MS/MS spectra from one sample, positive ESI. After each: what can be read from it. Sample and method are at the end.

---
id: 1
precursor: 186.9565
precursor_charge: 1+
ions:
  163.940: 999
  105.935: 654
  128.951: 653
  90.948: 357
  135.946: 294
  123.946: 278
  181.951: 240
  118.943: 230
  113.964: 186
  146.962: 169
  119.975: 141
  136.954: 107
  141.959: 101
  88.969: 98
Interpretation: Reads as inorganic or metal-containing ion. Estimated probability 0.80. Observed at 0.4 min.

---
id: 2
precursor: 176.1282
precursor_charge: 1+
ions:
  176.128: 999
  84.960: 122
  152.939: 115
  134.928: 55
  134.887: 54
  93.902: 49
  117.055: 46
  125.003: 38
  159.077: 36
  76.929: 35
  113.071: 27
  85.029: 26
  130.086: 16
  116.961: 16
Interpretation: Ion formula probably C8H18NO3+. Observed at 0.7 min.

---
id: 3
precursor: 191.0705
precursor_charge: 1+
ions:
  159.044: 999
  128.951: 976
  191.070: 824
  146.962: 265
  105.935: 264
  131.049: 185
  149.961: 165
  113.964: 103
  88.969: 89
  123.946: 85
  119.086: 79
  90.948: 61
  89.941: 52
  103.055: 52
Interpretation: Composition C11H11O3+; not identified further. Observed at 0.8 min.

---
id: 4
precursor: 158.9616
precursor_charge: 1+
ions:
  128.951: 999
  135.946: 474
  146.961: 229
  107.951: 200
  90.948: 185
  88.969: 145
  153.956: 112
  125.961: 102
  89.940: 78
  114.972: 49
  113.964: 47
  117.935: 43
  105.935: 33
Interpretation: Reads as inorganic or metal-containing ion. Estimated probability 0.80. Observed at 0.5 min.

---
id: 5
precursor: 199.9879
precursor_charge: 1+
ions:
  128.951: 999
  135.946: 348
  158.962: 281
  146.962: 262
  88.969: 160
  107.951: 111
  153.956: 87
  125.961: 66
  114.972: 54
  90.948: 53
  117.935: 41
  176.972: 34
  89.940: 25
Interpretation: Reads as inorganic or metal-containing ion. Estimated probability 0.80. Observed at 0.4 min.

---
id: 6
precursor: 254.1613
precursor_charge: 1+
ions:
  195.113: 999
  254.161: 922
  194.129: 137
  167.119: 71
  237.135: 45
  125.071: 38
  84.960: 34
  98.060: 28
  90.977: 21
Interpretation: [M+H]+ of C11H19N5O2; a weak lead is Verpacamide A, NC(N)=NCCCC1NC(=O)C2CCCN2C1=O or something close to it. Class: Carboxylic acids and derivatives. Estimated probability 0.60. Observed at 0.7 min.
Peaks: 254.161 precursor | 237.135 C11H17N4O2+ (loss of NH3) | 195.113 C10H15N2O2+ (loss of CH5N3) | 194.129 C10H16N3O+ (loss of CH4N2O) | 167.119 C9H15N2O+ (loss of C2H5N3O)
Chance of each structure for C11H19N5O2 [M+H]+: Verpacamide A, NC(N)=NCCCC1NC(=O)C2CCCN2C1=O (0.60) | something else (0.40)

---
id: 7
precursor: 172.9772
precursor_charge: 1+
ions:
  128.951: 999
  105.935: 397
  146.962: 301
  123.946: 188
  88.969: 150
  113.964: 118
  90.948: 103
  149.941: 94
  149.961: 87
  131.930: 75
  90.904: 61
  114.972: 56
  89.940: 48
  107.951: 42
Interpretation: Reads as inorganic or metal-containing ion. Estimated probability 0.80. Observed at 0.8 min.

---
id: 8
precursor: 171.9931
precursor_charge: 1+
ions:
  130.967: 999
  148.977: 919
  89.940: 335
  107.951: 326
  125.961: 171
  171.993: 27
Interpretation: Reads as inorganic or metal-containing ion. Estimated probability 0.80. Observed at 0.3 min.

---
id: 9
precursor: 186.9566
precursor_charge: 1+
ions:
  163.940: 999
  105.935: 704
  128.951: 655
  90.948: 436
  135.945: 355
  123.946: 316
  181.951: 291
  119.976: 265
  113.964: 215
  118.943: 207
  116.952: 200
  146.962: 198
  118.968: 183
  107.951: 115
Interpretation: Reads as inorganic or metal-containing ion. Estimated probability 0.80. Observed at 0.5 min.

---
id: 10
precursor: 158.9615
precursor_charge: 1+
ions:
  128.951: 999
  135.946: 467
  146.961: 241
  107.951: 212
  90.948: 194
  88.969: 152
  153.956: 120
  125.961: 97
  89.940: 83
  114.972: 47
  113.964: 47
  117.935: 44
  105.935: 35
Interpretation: Reads as inorganic or metal-containing ion. Estimated probability 0.80. Observed at 0.4 min.

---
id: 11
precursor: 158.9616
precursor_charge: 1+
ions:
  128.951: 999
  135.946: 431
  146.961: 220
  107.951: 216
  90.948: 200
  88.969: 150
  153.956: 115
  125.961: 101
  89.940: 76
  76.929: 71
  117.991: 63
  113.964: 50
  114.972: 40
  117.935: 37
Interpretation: Reads as inorganic or metal-containing ion. Estimated probability 0.80. Observed at 0.8 min.

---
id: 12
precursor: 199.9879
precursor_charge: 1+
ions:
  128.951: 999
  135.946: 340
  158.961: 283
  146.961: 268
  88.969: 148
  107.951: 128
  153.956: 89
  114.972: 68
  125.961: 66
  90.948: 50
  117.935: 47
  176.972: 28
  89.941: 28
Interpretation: Reads as inorganic or metal-containing ion. Estimated probability 0.80. Observed at 0.3 min.

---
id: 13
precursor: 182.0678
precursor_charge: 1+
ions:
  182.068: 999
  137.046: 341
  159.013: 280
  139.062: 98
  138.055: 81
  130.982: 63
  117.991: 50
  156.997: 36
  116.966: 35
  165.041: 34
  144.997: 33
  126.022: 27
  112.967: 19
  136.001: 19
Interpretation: Ion C6H8N5O2+, likely [M+H]+ of C6H7N5O2; structure open. This scan alone may not settle the call. Estimated probability 0.87. Observed at 0.7 min.
Peaks: 182.068 precursor | 165.041 C6H5N4O2+ (loss of NH3) | 139.062 C5H7N4O+ (loss of HNCO) | 138.055 C5H6N4O+• | 137.046 C5H5N4O+ (loss of CH3NO)
Chance of each structure for C6H7N5O2 [M+H]+: 2-amino-4a,5,7,8-tetrahydropteridine-4,6-dione, NC1=NC(=O)C2NC(=O)CNC2=N1 (0.20) | 2-imino-7-methyl-3H-purine-6,8-diol, Cn1c(=O)[nH]c2[nH]c(N)nc(=O)c21 (0.08) | Cn1c(=O)[nH]c2c(N)[nH]c(=O)nc21 (0.05) | 2-amino-7-hydroxy-7,8-dihydro-3H-pteridin-4-one, Nc1nc2c(c(=O)[nH]1)N=CC(O)N2 (0.03) | something else (0.64)

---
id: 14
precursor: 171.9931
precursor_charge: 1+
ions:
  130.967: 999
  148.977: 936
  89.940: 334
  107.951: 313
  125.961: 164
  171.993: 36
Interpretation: Reads as inorganic or metal-containing ion. Estimated probability 0.80. Observed at 0.4 min.

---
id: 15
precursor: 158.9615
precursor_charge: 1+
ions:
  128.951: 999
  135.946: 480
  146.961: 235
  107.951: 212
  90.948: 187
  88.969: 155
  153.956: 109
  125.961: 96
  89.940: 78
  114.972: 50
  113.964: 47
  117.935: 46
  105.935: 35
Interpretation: Reads as inorganic or metal-containing ion. Estimated probability 0.80. Observed at 0.3 min.

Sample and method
Species: Stachytarpheta cayennensis
MS platform: Q Exactive
Run details: extract: methanol-water (4:1); method: C18 reverse phase, positive mode, Q Exactive; latitude and longitude as deposited: 21.64 N, 158.07 W; material: plant
Title: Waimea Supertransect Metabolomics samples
